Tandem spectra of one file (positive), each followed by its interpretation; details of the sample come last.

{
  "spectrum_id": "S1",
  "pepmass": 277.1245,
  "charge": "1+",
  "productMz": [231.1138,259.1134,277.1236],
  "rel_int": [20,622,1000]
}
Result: Ion formula probably C10H22NaO7+. This scan alone may not settle the call. Eluted at 2.0 min.
Assigned peaks: m/z 259.1134 C10H20NaO6+ (loss of H2O); m/z 277.1236 precursor

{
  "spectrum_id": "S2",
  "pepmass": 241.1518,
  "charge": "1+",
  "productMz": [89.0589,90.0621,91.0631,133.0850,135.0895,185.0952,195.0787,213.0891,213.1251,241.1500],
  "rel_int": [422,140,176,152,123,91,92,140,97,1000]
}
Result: Small ions: 133.0850 C6H13O3+, 89.0589 C4H9O2+. No formula scored well. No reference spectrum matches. Eluted at 2.2 min.

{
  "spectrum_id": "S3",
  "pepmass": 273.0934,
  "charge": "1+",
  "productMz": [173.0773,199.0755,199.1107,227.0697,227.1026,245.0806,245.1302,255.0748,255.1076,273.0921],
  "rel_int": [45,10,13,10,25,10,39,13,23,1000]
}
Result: Ion formula probably C10H18NaO7+. Another ion of the same compound would help confirm this. Eluted at 2.5 min.

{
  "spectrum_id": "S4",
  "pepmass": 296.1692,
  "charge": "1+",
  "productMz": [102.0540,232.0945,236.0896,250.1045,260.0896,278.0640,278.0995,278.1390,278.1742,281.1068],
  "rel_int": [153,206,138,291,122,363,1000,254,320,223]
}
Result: Ion formula probably C12H26NO7+. Another ion of the same compound would help confirm this. Eluted at 2.5 min.

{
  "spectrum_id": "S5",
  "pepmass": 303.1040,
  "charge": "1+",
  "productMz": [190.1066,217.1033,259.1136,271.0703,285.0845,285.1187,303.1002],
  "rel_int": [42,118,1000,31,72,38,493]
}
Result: [M+Na]+ of C11H20O8; best candidate, uncertain: O=C(O)CC(=O)OCCOCCOCCOCCO. Class: Carboxylic acids and derivatives. Eluted at 2.5 min.
Assigned peaks: m/z 217.1033 C8H18NaO5+ (loss of C3H2O3); m/z 259.1136 C10H20NaO6+ (loss of CO2); m/z 303.1002 precursor
Ranked candidates for C11H20O8 [M+Na]+: O=C(O)CC(=O)OCCOCCOCCOCCO: 59%; not listed: 41%

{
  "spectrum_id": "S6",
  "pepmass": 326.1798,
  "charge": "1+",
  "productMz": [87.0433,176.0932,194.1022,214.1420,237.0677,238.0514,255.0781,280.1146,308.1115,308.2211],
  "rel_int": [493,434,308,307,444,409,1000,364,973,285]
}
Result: Small ions: 87.0433 C4H7O2+. No formula scored well. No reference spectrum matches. Eluted at 2.5 min.

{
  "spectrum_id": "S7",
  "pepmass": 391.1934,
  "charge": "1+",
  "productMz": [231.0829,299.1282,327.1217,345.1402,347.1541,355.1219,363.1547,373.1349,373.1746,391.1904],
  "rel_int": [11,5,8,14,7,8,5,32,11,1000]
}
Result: Ion formula probably C16H32NaO9+. Another ion of the same compound would help confirm this. Eluted at 3.1 min.

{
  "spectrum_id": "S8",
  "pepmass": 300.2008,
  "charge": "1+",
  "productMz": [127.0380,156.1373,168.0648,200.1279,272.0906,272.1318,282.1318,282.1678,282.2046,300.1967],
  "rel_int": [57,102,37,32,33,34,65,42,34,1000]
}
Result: No formula scored well. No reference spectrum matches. Eluted at 3.3 min.

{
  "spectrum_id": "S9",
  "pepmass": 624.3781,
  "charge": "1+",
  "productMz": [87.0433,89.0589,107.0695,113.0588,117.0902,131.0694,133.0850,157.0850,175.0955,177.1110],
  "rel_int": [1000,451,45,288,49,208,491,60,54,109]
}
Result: Ion formula probably C26H58NO15+. Another ion of the same compound would help confirm this. Eluted at 4.0 min.
Assigned peaks: m/z 87.0433 C4H7O2+; m/z 89.0589 C4H9O2+; m/z 107.0695 C4H11O3+; m/z 113.0588 C6H9O2+; m/z 117.0902 C6H13O2+; m/z 131.0694 C6H11O3+; m/z 133.0850 C6H13O3+; m/z 157.0850 C8H13O3+; m/z 175.0955 C8H15O4+; m/z 177.1110 C8H17O4+

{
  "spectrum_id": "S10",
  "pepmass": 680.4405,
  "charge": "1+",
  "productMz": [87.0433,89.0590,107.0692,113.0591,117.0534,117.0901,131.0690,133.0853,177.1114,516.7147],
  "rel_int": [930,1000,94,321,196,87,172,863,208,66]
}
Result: Tentatively OCCOCCOCCOCCOCCOCCOCCCCOCCOCCOCCOCCOCCOCCOCCO or a related isomer (C30H62O15, [M+NH4]+). Class: Organooxygen compounds. Eluted at 4.9 min.
Assigned peaks: m/z 87.0433 C4H7O2+; m/z 89.0590 C4H9O2+; m/z 107.0692 C4H11O3+; m/z 113.0591 C6H9O2+; m/z 117.0534 C5H9O3+; m/z 117.0901 C6H13O2+; m/z 131.0690 C6H11O3+; m/z 133.0853 C6H13O3+; m/z 177.1114 C8H17O4+
Ranked candidates for C30H62O15 [M+NH4]+: CCOCCOCCOCCOCCOCCOCCOCCOCCOCCOCCOCCOCCOCCOCCO: 30%; OCCOCCOCCOCCOCCOCCOCCCCOCCOCCOCCOCCOCCOCCOCCO: 17%; not listed: 53%

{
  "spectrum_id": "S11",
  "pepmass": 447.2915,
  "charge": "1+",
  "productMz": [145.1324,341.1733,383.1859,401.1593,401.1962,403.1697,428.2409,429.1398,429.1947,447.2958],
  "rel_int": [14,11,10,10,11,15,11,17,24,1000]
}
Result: Small ions: 145.1324 C7H17N2O+. No formula scored well. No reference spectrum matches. Eluted at 5.2 min.

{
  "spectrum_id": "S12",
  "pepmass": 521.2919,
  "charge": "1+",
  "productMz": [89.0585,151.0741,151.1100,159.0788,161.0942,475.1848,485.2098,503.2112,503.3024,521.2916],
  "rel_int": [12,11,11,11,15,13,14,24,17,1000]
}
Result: Likely formula C23H46O11 ([M+Na]+, ion C23H46NaO11+). Another ion of the same compound would help confirm this. Eluted at 5.2 min.
Assigned peaks: m/z 89.0585 C4H9O2+; m/z 151.0741 C9H11O2+; m/z 151.1100 C10H15O+; m/z 159.0788 C11H11O+; m/z 161.0942 C11H13O+; m/z 521.2916 precursor

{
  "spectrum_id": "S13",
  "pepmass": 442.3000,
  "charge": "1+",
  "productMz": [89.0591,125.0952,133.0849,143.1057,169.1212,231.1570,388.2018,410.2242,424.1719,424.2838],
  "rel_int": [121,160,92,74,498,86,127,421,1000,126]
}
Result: The ion is C20H44NO9+. This scan alone may not settle the call. Eluted at 5.5 min.

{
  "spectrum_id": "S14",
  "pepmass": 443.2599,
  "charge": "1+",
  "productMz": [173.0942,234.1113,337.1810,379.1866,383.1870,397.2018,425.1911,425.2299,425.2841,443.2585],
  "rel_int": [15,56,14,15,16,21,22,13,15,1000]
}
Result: No formula scored well. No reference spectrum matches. Eluted at 5.7 min.

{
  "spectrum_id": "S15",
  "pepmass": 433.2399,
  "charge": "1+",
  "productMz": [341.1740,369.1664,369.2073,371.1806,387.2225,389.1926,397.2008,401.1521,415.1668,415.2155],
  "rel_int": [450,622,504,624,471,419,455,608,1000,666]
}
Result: Ion formula probably C19H38NaO9+. Another ion of the same compound would help confirm this. Eluted at 6.0 min.

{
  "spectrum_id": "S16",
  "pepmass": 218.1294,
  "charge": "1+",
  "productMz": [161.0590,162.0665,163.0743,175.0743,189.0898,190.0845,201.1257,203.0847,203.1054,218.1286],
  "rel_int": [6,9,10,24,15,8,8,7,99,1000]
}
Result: Likely calcium adduct ion: CaC8H22N2O2+. Eluted at 6.0 min.

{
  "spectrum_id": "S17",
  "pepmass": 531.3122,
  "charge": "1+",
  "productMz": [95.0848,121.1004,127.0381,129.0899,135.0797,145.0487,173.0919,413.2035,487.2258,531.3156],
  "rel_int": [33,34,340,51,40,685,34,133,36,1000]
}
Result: Small ions: 145.0487 C6H9O4+, 135.0797 C9H11O+, 129.0899 C7H13O2+, 127.0381 C6H7O3+. No formula scored well. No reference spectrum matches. Eluted at 6.0 min.

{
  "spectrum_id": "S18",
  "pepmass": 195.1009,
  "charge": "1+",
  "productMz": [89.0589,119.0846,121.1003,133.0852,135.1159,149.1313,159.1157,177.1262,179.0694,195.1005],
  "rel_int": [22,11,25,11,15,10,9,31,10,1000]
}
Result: Likely formula C11H14O3 ([M+H]+, ion C11H15O3+). Eluted at 6.4 min.
Assigned peaks: m/z 119.0846 C9H11+ (loss of C2H4O3); m/z 121.1003 C9H13+ (loss of C2H2O3); m/z 179.0694 C10H11O3+ (loss of CH4); m/z 195.1005 precursor

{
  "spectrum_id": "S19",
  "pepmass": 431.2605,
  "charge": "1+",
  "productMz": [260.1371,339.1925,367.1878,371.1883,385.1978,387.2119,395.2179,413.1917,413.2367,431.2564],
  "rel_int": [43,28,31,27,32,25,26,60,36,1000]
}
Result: No formula scored well. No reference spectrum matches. Eluted at 6.6 min.

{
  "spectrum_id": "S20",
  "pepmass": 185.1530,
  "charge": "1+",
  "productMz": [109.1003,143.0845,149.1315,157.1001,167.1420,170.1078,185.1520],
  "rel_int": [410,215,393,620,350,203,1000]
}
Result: Likely formula C11H20O2 ([M+H]+, ion C11H21O2+). Eluted at 6.8 min.
Assigned peaks: m/z 109.1003 C8H13+ (loss of C3H8O2); m/z 149.1315 C11H17+ (loss of 2 H2O); m/z 167.1420 C11H19O+ (loss of H2O); m/z 185.1520 precursor

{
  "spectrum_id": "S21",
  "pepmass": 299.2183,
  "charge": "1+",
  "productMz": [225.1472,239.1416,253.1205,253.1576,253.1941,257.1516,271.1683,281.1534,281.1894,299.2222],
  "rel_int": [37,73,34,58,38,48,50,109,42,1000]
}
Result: No formula scored well. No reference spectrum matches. Eluted at 7.1 min.

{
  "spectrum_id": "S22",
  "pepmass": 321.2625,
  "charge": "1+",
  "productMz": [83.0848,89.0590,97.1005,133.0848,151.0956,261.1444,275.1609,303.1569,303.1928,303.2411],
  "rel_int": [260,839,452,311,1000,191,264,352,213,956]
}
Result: Tentatively 2-[2-[2-(2-nonoxyethoxy)ethoxy]ethoxy]ethanol, CCCCCCCCCOCCOCCOCCOCCO or a related isomer (C17H36O5, [M+H]+). Eluted at 7.1 min.
Assigned peaks: m/z 83.0848 C6H11+; m/z 97.1005 C7H13+; m/z 151.0956 C6H15O4+

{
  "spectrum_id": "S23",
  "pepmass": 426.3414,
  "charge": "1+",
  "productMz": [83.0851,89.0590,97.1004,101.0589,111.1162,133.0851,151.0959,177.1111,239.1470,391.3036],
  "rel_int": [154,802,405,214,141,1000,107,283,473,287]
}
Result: Likely formula C21H44O7 ([M+NH4]+, ion C21H48NO7+). Class: Organooxygen compounds. Eluted at 7.3 min.
Assigned peaks: m/z 83.0851 C6H11+; m/z 89.0590 C4H9O2+; m/z 97.1004 C7H13+; m/z 101.0589 C5H9O2+; m/z 111.1162 C8H15+; m/z 133.0851 C6H13O3+; m/z 151.0959 C6H15O4+; m/z 177.1111 C8H17O4+; m/z 239.1470 C10H23O6+; m/z 391.3036 C21H43O6+ (loss of H2O + NH3)
Ranked candidates for C21H44O7 [M+NH4]+: CCCCCCCCCC(O)COCCOCCOCCOCCOCCO: 14%; OCCCCCCCCCCCOCCOCCOCCOCCOCCO (in silico): 9%; not listed: 77%

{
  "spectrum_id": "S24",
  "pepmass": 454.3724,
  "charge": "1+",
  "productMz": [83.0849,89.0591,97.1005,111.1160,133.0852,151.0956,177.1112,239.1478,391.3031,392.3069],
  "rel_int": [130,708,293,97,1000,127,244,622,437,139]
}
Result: Tentatively CCCCCCCCCCCOCCOCCOCCOCCOCCOCCO or a related isomer (C23H48O7, [M+NH4]+). Eluted at 7.3 min.
Assigned peaks: m/z 83.0849 C6H11+; m/z 89.0591 C4H9O2+; m/z 97.1005 C7H13+; m/z 111.1160 C8H15+; m/z 133.0852 C6H13O3+; m/z 151.0956 C6H15O4+; m/z 177.1112 C8H17O4+; m/z 239.1478 C10H23O6+; m/z 391.3031 C21H43O6+ (loss of C2H9NO)

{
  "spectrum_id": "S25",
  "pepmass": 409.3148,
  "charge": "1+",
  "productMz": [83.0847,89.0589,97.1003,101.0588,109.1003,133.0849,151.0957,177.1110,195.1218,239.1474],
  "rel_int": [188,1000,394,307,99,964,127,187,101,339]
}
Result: Likely formula C21H44O7 ([M+H]+, ion C21H45O7+). Eluted at 7.3 min.
Assigned peaks: m/z 83.0847 C6H11+; m/z 89.0589 C4H9O2+; m/z 97.1003 C7H13+; m/z 101.0588 C5H9O2+; m/z 109.1003 C8H13+; m/z 133.0849 C6H13O3+; m/z 151.0957 C6H15O4+; m/z 177.1110 C8H17O4+; m/z 195.1218 C8H19O5+; m/z 239.1474 C10H23O6+
Ranked candidates for C21H44O7 [M+H]+: CCCCCCCCCC(O)COCCOCCOCCOCCOCCO: 9%; OCCCCCCCCCCCOCCOCCOCCOCCOCCO (in silico): 5%; not listed: 86%

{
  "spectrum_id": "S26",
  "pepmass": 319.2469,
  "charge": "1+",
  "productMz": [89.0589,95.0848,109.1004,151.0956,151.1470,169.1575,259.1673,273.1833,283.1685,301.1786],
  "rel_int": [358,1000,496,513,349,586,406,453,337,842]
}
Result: Likely formula C17H34O5 ([M+H]+, ion C17H35O5+). Eluted at 7.3 min.

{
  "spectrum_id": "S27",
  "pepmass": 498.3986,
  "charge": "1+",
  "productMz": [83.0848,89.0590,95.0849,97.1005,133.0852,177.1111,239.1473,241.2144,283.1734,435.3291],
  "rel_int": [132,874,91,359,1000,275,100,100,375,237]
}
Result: Ion formula probably C25H56NO8+. Eluted at 7.3 min.
Assigned peaks: m/z 83.0848 C6H11+; m/z 89.0590 C4H9O2+; m/z 95.0849 C7H11+; m/z 97.1005 C7H13+; m/z 133.0852 C6H13O3+; m/z 177.1111 C8H17O4+; m/z 239.1473 C10H23O6+; m/z 241.2144 C15H29O2+; m/z 283.1734 C12H27O7+; m/z 435.3291 C23H47O7+ (loss of C2H9NO)
Ranked candidates for C25H52O8 [M+NH4]+: OCCCCCCCCCCCCCOCCOCCOCCOCCOCCOCCO (in silico): 9%; CCCCCCCCCCCC(O)COCCOCCOCCOCCOCCOCCO (in silico): 3%; not listed: 88%

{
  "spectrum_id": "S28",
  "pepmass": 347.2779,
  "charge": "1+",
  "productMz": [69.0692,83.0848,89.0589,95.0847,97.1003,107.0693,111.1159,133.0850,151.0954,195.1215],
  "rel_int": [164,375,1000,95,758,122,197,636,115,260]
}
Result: Likely formula C19H38O5 ([M+H]+, ion C19H39O5+). Eluted at 7.6 min.
Assigned peaks: m/z 69.0692 C5H9+; m/z 83.0848 C6H11+; m/z 95.0847 C7H11+; m/z 97.1003 C7H13+; m/z 107.0693 C4H11O3+; m/z 111.1159 C8H15+; m/z 151.0954 C6H15O4+; m/z 195.1215 C8H19O5+

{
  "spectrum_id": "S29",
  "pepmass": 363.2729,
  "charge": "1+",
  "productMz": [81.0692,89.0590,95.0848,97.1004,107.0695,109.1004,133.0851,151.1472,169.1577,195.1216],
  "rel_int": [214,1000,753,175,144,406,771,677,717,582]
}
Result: Likely formula C19H38O6 ([M+H]+, ion C19H39O6+). Eluted at 7.6 min.
Assigned peaks: m/z 81.0692 C6H9+; m/z 89.0590 C4H9O2+; m/z 95.0848 C7H11+; m/z 97.1004 C7H13+; m/z 107.0695 C4H11O3+; m/z 109.1004 C8H13+; m/z 133.0851 C6H13O3+; m/z 151.1472 C11H19+; m/z 169.1577 C11H21O+; m/z 195.1216 C8H19O5+

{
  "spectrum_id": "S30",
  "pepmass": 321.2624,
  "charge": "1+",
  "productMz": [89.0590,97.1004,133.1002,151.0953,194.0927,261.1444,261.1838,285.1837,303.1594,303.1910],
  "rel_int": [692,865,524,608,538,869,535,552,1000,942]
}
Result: Ion formula probably C17H37O5+. The call may need more than this one scan. Eluted at 7.9 min.

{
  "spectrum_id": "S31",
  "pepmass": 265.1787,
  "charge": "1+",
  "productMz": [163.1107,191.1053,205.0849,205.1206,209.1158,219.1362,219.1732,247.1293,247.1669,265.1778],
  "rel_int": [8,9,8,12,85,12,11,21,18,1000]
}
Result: Ion formula probably C16H25O3+. Eluted at 8.0 min.
Assigned peaks: m/z 163.1107 C11H15O+; m/z 191.1053 C12H15O2+ (loss of C4H10O); m/z 205.1206 C13H17O2+ (loss of C3H8O); m/z 209.1158 C12H17O3+ (loss of C4H8); m/z 219.1362 C14H19O2+ (loss of C2H6O); m/z 219.1732 C15H23O+ (loss of CH2O2); m/z 247.1669 C16H23O2+ (loss of H2O); m/z 265.1778 precursor

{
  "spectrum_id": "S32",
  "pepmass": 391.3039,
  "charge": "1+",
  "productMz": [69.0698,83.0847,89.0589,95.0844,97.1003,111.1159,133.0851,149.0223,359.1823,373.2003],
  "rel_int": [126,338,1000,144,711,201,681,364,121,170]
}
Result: Likely formula C21H42O6 ([M+H]+, ion C21H43O6+). Eluted at 8.0 min.
Assigned peaks: m/z 69.0698 C5H9+; m/z 83.0847 C6H11+; m/z 95.0844 C7H11+; m/z 97.1003 C7H13+; m/z 111.1159 C8H15+
Ranked candidates for C21H42O6 [M+H]+: C=CCCCCCCCCCOCCOCCOCCOCCOCCO (in silico): 13%; not listed: 87%

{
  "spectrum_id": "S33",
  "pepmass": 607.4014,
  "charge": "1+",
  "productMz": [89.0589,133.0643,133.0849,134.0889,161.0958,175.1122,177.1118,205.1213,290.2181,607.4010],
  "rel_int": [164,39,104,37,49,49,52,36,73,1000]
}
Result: Small ions: 133.0849 C6H13O3+, 89.0589 C4H9O2+. No formula scored well. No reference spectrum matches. Eluted at 8.2 min.

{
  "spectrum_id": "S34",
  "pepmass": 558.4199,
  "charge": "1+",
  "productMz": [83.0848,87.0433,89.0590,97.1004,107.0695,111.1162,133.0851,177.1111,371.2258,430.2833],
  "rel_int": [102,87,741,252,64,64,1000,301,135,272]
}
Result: Tentatively CCCCCCCCCOCCOCCOCCOCCOCCOCCOCCOCCOCCO or a related isomer (C27H56O10, [M+NH4]+). Class: Organooxygen compounds. Eluted at 8.4 min.
Assigned peaks: m/z 83.0848 C6H11+; m/z 87.0433 C4H7O2+; m/z 89.0590 C4H9O2+; m/z 97.1004 C7H13+; m/z 107.0695 C4H11O3+; m/z 111.1162 C8H15+; m/z 133.0851 C6H13O3+; m/z 177.1111 C8H17O4+; m/z 371.2258 C16H35O9+
Ranked candidates for C27H56O10 [M+NH4]+: CCCCCCCCCOCCOCCOCCOCCOCCOCCOCCOCCOCCO: 37%; not listed: 63%

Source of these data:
Source given for the study: environmental samples
Instrument: LTQ Orbitrap Elite
Sample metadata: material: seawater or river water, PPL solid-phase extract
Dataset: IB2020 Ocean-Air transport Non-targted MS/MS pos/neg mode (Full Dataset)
